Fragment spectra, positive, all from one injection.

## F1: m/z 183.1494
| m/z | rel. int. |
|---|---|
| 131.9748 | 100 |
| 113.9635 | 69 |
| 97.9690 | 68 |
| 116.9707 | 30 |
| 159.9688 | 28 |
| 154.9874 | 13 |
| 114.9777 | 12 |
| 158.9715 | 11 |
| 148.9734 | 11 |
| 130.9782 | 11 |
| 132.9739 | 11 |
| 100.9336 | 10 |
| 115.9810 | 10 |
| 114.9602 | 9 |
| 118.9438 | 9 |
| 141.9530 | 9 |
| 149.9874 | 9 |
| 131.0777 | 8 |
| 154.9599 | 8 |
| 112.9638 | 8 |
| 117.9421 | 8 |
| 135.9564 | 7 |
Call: Reads as inorganic or metal-containing ion. Estimated probability 0.80. RT 780 s.

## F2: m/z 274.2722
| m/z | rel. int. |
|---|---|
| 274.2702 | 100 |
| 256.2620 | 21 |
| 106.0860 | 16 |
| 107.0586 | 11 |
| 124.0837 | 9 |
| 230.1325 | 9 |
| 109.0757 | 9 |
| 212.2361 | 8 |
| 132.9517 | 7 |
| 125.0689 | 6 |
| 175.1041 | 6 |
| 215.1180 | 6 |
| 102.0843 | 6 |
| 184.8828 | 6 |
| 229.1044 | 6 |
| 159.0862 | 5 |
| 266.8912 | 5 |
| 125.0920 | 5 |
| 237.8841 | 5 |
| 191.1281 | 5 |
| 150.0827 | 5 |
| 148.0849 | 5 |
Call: Losses from the precursor: H2O to 256.2620. Small ions: 106.0860 C4H12NO2+. RT 738 s.

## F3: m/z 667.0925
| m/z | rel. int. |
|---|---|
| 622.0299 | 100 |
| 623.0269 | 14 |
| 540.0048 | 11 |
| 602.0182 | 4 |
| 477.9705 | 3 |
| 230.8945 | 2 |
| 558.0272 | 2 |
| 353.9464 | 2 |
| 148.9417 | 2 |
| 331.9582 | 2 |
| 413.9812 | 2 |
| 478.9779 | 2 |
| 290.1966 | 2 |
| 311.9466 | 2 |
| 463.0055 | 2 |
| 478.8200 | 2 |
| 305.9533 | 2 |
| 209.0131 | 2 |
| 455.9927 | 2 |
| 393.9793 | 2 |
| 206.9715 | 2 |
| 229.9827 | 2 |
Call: No annotation. RT 775 s.

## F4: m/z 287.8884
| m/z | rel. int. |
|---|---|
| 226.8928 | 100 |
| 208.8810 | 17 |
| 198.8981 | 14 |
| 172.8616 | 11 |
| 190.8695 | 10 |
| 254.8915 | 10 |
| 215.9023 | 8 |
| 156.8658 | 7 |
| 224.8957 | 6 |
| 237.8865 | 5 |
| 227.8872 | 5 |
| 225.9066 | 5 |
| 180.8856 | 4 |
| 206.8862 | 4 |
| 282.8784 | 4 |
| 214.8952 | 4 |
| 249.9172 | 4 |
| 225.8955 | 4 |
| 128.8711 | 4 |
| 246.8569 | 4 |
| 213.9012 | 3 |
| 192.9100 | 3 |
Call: Reads as inorganic or metal-containing ion. Estimated probability 0.80. RT 754 s.

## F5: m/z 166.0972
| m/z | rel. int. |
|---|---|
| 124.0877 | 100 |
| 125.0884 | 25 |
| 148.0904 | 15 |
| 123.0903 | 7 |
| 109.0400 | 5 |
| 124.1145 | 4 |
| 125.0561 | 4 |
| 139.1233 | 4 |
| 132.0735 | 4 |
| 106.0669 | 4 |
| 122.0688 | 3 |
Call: C8H12N3O+; most likely C8H11N3O as [M+H]+. No structure assigned. This scan alone may not settle the call. Estimated probability 0.93. RT 734 s.
Peak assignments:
- 109.0400 C5H5N2O+ (loss of C3H7N)
- 124.0877 C6H10N3+ (loss of C2H2O)

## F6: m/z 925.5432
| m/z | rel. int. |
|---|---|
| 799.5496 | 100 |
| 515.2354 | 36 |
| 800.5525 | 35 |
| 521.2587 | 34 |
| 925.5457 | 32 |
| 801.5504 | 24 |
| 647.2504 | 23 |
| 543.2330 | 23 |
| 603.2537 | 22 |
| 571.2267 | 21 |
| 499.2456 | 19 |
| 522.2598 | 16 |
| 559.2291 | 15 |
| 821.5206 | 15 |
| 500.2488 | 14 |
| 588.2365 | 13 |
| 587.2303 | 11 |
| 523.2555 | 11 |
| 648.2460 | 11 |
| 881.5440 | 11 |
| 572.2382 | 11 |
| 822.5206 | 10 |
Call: Ion formula probably C55H74N4NaO7+. Estimated probability 0.78. RT 728 s.
Peak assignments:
- 515.2354 C37H32NaO+
- 521.2587 C37H33N2O+
- 543.2330 C31H36NaO7+
- 559.2291 C32H32N4NaO4+
- 571.2267 C30H34N3NaO7+•
- 587.2303 C35H31N4O5+
- 925.5457 C55H74N4NaO7+ (precursor)

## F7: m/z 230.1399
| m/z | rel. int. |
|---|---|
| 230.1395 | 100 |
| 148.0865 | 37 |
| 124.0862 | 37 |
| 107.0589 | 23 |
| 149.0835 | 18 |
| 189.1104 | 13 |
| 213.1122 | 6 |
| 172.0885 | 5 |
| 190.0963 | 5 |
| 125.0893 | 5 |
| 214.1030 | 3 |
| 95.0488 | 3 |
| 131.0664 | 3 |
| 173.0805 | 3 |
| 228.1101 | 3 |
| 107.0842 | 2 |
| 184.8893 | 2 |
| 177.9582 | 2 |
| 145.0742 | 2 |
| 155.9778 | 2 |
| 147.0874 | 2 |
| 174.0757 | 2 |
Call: Composition C12H16N5+; not identified further. Class: Diazines. This scan alone may not settle the call. Estimated probability 0.98. RT 739 s.
Peak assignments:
- 124.0862 C6H10N3+
- 148.0865 C8H10N3+ (loss of C4H6N2)
- 213.1122 C12H13N4+ (loss of NH3)
- 230.1395 C12H16N5+ (precursor)

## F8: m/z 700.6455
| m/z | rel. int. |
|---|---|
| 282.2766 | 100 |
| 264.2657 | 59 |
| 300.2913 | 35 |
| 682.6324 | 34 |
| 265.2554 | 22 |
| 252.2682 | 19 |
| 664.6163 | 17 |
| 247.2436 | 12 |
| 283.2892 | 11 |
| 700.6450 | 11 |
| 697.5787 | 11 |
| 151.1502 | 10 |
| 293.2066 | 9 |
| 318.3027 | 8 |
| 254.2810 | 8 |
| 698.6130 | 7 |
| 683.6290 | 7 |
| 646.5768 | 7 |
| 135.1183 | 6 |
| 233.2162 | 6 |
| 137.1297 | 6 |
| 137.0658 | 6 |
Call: Composition C42H86NO6+; not identified further. This scan alone may not settle the call. RT 693 s.

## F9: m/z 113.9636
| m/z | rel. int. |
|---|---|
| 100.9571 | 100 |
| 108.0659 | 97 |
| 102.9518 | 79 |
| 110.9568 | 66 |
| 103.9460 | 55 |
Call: Reads as inorganic or metal-containing ion. Estimated probability 0.65. RT 747 s.

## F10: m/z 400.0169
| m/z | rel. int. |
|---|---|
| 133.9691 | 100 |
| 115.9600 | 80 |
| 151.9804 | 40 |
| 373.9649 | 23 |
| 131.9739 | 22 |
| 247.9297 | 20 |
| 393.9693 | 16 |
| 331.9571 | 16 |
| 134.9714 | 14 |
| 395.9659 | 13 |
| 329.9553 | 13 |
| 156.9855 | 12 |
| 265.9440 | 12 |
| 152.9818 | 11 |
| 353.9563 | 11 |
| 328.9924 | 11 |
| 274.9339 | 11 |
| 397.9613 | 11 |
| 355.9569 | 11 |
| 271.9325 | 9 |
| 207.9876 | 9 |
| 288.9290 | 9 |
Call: Reads as inorganic or metal-containing ion. Estimated probability 0.80. RT 773 s.

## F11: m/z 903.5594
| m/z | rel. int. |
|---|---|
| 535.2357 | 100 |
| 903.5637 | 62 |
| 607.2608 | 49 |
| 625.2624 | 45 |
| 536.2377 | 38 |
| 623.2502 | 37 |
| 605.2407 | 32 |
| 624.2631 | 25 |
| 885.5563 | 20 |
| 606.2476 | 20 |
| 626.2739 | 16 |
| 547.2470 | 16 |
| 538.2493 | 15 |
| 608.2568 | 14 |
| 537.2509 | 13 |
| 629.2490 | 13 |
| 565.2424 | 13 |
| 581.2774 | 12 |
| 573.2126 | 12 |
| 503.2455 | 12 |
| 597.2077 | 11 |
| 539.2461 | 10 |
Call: Ion formula probably C55H75N4O7+. Estimated probability 0.60. RT 723 s.
Peak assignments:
- 535.2357 C32H31N4O4+
- 537.2509 C32H33N4O4+
- 538.2493 C38H34O3+•
- 547.2470 C36H35O5+
- 565.2424 C33H33N4O5+
- 573.2126 C36H31NO6+•
- 581.2774 C34H37N4O5+
- 605.2407 C35H33N4O6+
- 606.2476 C37H36NO7+
- 623.2502 C35H35N4O7+
- 625.2624 C35H37N4O7+
- 626.2739 C35H38N4O7+•
- 885.5563 C55H73N4O6+ (loss of H2O)
- 903.5637 C55H75N4O7+ (precursor)
Chance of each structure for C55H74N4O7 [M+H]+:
- 0.07 C=Cc1c(C)c2cc3nc(c4c5nc(cc6[nH]c(cc1[nH]2)c(C)c6CC)C(C)=C5C(=O)OC4(O)C(=O)OC)C(CCC(=O)OCC=C(C)CCCC(C)CCCC(C)CCCC(C)C)C3C
- 0.05 CCC1=C(C)C2=NC1=CC1=C(C)C3=C(O)C(O)(C(=O)OC)C(=C4NC(=CC5=NC(=C2)C(C(C)=O)=C5C)C(C)C4CCC(=O)OCC=C(C)CCCC(C)CCCC(C)CCCC(C)C)C3=N1
- 0.88 other

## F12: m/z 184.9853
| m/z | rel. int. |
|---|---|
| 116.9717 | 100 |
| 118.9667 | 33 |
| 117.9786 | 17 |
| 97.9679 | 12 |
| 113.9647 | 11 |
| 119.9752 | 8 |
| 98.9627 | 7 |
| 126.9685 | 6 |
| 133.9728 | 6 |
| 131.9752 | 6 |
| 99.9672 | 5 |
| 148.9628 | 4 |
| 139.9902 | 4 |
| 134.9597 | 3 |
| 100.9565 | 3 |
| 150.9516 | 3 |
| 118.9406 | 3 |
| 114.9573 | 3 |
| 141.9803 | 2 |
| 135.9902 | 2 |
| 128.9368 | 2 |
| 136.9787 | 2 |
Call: Reads as inorganic or metal-containing ion. Estimated probability 0.80. RT 744 s.

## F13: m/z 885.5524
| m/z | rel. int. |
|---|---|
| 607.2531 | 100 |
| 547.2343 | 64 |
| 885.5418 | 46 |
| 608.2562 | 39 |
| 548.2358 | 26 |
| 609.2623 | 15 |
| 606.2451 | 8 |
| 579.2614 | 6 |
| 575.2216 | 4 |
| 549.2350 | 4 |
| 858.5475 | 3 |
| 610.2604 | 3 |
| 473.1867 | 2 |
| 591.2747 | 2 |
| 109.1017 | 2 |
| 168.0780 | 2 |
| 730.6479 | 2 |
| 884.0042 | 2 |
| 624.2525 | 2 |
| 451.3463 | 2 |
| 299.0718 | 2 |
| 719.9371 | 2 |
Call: C55H73N4O6+; most likely C55H72N4O6 as [M+H]+. No structure assigned. Class: Tetrapyrroles and derivatives. Estimated probability 0.89. RT 724 s.
Peak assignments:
- 547.2343 C33H31N4O4+
- 579.2614 C34H35N4O5+
- 607.2531 C35H35N4O6+
- 885.5418 C55H73N4O6+ (precursor)
Chance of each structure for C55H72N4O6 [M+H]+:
- 0.30 C=CC1=C(C)C2=NC1=CC1=NC(=C(CC)C1=CO)C=c1[nH]c3c(c1C)C(=O)C(C(=O)OC)C=3C1=NC(=C2)C(C)C1CCC(=O)OCC=C(C)CCCC(C)CCCC(C)CCCC(C)C
- 0.07 C=CC1=C(C)C2=NC1=CC1=NC(=CC3=NC4=C(C5=NC(=C2)C(C)C5CCC(=O)OCC=C(C)CCCC(C)CCCC(C)CCCC(C)C)C(O)(C(=O)OC)C(=O)C4=C3C)C(CC)=C1C
- 0.04 C=CC1=C2C=C3N=C(C=c4[nH]c5c(c4C)C(=O)C(C(=O)OC)C=5C4=NC(=CC(=N2)C1=CO)C(C)C4CCC(=O)OCC=C(C)CCCC(C)CCCC(C)CCCC(C)C)C(CC)=C3C
- 0.59 other

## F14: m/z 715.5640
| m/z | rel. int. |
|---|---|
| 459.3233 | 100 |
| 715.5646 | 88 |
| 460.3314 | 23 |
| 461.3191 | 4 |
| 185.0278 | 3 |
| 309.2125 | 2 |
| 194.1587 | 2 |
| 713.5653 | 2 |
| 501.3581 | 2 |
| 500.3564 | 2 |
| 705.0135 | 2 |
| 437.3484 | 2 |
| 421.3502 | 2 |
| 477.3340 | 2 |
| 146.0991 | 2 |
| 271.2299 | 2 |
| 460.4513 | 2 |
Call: Ion formula probably C46H76NaO4+. This ion alone may not settle the call. Estimated probability 0.75. RT 717 s.
Peak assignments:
- 459.3233 C30H44NaO2+
- 460.3314 C30H45NaO2+•
- 715.5646 C46H76NaO4+ (precursor)

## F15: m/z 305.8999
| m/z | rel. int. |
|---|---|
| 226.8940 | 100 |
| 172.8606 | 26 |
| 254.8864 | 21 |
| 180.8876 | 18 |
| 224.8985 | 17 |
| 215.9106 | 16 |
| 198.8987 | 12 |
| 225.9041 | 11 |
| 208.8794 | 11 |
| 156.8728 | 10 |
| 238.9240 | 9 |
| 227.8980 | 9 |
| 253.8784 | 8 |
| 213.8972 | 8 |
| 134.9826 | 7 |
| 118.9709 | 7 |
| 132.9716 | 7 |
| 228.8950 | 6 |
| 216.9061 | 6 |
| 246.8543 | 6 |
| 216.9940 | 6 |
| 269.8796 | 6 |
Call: Reads as inorganic or metal-containing ion. Estimated probability 0.65. RT 753 s.

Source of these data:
Sample origin: Atta texana
Mass spectrometer: maXis
Run details: material: fungus garden; extract: dichloromethane-methanol (2:1); method: C18 reversed phase LC, maXis Q-TOF, ESI positive; setting: fungus garden layer D
Study: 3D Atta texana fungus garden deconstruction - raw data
